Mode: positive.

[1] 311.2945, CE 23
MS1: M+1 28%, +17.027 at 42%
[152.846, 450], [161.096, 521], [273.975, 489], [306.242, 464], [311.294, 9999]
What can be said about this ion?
Tentative composition C20H39O2+. Eluted at 329 s.

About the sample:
Organism or sample type: Homo sapiens
MS platform: Thermo Orbitrap Exploris 240
Strain: HFF-hTERT fibroblasts
Material: cultured fibroblast cells
Treatment: mock infection
Time: 72 hours post infection
This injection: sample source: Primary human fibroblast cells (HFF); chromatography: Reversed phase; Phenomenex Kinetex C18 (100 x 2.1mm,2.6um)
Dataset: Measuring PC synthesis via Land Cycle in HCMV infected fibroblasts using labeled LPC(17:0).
